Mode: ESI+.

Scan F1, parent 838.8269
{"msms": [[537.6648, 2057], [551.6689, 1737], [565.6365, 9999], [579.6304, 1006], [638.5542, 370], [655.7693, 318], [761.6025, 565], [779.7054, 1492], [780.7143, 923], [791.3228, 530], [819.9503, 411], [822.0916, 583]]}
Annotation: Best ion formula, uncertain: C53H108NO5+. A better scan would help confirm this. Eluted at 29.5 min.

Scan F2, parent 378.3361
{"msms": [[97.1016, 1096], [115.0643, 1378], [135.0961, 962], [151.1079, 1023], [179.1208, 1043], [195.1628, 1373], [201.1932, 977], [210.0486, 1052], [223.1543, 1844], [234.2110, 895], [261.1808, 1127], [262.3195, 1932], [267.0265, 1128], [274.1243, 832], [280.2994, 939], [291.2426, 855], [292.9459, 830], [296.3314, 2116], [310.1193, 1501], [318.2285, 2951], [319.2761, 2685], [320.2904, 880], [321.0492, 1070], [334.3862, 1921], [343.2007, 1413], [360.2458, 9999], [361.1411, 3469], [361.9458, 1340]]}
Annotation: Best ion formula, uncertain: C22H45NNaO2+. This ion alone may not settle the call. Much of the strong signal is not assigned to this ion. Eluted at 29.3 min.

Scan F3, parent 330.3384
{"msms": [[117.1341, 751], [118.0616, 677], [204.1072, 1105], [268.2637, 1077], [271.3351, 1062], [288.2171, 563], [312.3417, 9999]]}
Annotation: Composition C20H44NO2+; not identified further. Much of the strong signal is not assigned to this ion. Eluted at 29.3 min.

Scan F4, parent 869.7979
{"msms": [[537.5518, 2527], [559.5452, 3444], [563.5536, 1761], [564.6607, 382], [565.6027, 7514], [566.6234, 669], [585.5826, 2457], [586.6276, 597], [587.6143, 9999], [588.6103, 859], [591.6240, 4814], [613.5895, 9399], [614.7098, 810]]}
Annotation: Best ion formula, uncertain: C55H106NaO5+. This ion alone may not settle the call. Eluted at 29.4 min.

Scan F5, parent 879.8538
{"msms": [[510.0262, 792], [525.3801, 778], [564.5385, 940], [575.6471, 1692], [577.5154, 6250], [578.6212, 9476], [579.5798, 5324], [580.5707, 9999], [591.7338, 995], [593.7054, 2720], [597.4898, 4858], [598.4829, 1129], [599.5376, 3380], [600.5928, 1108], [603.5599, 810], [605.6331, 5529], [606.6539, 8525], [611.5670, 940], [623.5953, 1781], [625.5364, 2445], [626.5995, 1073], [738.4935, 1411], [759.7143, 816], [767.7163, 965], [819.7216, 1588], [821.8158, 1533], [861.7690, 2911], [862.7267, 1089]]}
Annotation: Best ion formula, uncertain: C55H111N2O5+. This ion alone may not settle the call. Eluted at 29.6 min.

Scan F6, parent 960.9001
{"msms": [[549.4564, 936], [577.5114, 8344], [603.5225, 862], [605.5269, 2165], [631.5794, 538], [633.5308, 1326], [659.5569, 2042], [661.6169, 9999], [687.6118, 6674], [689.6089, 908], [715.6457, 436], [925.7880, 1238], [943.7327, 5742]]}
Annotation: Composition C61H118NO6+; not identified further. Eluted at 29.5 min.

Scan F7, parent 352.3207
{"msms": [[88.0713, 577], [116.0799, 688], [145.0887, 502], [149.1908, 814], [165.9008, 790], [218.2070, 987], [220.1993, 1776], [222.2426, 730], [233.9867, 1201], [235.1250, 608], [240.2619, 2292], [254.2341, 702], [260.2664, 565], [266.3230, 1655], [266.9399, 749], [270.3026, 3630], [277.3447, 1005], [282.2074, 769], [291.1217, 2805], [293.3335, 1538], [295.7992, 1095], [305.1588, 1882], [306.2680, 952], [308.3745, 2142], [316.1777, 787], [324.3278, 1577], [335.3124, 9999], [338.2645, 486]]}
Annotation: Composition C20H43NNaO2+; not identified further. This ion alone may not settle the call. Much of the strong signal is not assigned to this ion. Eluted at 29.8 min.

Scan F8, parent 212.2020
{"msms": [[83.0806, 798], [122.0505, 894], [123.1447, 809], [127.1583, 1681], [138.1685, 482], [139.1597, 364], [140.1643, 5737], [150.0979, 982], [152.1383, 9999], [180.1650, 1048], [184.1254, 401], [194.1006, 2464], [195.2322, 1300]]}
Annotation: Best ion formula, uncertain: C13H26NO+. Much of the strong signal is not assigned to this ion. Eluted at 29.7 min.

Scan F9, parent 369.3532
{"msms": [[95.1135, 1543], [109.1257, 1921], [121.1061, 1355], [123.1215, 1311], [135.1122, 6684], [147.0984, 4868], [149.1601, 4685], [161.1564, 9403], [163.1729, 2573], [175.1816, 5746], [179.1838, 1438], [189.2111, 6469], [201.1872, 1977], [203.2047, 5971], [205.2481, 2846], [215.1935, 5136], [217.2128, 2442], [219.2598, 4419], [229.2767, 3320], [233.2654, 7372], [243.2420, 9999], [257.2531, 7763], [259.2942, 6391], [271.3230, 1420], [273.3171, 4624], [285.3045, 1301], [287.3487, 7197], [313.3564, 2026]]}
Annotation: Composition C27H45+; not identified further. A better scan would help confirm this. Much of the strong signal is not assigned to this ion. Eluted at 29.7 min.

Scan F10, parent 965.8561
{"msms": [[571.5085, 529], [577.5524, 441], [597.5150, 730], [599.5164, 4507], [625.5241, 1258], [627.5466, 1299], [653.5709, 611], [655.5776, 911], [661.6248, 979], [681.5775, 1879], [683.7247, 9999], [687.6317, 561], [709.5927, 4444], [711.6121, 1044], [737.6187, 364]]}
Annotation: Best ion formula, uncertain: C61H114NaO6+. A better scan would help confirm this. Eluted at 29.6 min.

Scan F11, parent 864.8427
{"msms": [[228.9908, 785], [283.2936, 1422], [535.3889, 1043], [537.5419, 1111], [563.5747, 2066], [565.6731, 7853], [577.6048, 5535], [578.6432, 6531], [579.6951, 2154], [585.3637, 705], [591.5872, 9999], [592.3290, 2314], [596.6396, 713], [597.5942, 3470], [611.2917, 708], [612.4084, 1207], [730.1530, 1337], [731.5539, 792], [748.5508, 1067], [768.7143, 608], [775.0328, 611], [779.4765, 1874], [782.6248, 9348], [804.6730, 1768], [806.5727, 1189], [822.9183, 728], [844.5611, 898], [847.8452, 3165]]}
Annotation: Best ion formula, uncertain: C55H110NO5+. A better scan would help confirm this. Eluted at 29.4 min.

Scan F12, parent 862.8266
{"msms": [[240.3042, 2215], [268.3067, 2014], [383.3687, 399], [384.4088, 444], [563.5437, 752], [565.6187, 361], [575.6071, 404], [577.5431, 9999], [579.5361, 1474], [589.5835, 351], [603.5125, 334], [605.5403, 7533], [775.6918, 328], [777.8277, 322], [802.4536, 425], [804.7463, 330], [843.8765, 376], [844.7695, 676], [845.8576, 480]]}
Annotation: Best ion formula, uncertain: C55H108NO5+. Eluted at 29.3 min.

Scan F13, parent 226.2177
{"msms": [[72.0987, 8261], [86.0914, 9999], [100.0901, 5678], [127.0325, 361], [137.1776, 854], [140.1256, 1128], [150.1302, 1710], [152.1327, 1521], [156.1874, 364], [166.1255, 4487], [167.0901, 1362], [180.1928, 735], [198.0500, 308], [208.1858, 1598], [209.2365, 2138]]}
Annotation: Best ion formula, uncertain: C14H28NO+. A better scan would help confirm this. Much of the strong signal is not assigned to this ion. Eluted at 29.4 min.

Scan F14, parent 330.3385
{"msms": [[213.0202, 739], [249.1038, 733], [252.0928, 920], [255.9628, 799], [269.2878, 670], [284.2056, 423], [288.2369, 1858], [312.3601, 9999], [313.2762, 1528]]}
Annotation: Best ion formula, uncertain: C20H44NO2+. Much of the strong signal is not assigned to this ion. Eluted at 29.8 min.

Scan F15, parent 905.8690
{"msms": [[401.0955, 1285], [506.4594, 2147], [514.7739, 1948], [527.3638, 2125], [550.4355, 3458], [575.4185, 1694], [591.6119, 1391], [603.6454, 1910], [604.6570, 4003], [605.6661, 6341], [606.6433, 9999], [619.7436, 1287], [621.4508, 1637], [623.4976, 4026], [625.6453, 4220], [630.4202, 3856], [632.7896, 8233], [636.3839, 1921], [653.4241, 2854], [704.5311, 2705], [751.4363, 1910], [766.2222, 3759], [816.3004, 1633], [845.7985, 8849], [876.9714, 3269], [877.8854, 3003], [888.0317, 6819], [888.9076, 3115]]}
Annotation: Best ion formula, uncertain: C57H113N2O5+. This ion alone may not settle the call. Eluted at 29.5 min.

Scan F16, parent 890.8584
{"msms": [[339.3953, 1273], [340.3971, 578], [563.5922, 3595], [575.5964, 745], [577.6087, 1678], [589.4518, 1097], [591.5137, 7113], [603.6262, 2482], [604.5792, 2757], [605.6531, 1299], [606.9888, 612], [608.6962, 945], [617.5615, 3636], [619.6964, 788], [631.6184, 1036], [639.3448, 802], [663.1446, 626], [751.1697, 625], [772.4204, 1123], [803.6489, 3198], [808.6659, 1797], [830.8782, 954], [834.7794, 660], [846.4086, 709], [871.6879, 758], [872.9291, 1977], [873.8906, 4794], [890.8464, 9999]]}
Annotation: Best ion formula, uncertain: C57H112NO5+. Eluted at 29.4 min.

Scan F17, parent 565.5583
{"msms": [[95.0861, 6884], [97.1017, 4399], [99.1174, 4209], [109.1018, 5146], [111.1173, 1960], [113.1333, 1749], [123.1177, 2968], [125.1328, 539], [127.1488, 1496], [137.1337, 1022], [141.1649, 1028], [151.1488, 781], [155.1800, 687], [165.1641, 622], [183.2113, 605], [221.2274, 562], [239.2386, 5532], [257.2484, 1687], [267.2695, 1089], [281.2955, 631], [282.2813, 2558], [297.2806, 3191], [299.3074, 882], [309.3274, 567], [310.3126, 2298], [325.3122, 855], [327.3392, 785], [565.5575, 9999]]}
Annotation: Tentative formulas, best first: C37H73O3+ (84% of fragment height). The first would be C37H72O3 as [M+H]+. Assuming C37H73O3+: fragment formulas: 325.3122 C21H41O2+, 297.2806 C19H37O2+, 267.2695 C18H35O+, 257.2484 C16H33O2+, 239.2386 C16H31O+, 221.2274 C16H29+, 183.2113 C13H27+, 165.1641 C12H21+, 155.1800 C11H23+, 151.1488 C11H19+, 141.1649 C10H21+, 137.1337 C10H17+, 127.1488 C9H19+, 125.1328 C9H17+, 123.1177 C9H15+, 113.1333 C8H17+, 111.1173 C8H15+, 109.1018 C8H13+, 99.1174 C7H15+, 97.1017 C7H13+, 95.0861 C7H11+. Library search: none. Eluted at 29.5 min.

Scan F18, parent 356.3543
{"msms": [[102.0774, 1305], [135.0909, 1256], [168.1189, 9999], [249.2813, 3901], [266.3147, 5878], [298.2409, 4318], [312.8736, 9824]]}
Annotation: Composition C22H46NO2+; not identified further. Much of the strong signal is not assigned to this ion. Eluted at 29.4 min.

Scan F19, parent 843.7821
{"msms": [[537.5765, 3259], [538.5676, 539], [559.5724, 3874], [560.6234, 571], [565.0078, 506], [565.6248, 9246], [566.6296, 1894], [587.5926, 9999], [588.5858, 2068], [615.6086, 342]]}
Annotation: Best ion formula, uncertain: C53H104NaO5+. This ion alone may not settle the call. Eluted at 29.5 min.

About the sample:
Sample origin: Homo sapiens
Acquired on: LTQ Orbitrap Velos
Treatment: viral protein orf7a plasmid
Material: cells
Strain: HEK293T
Time: 48 h
Title: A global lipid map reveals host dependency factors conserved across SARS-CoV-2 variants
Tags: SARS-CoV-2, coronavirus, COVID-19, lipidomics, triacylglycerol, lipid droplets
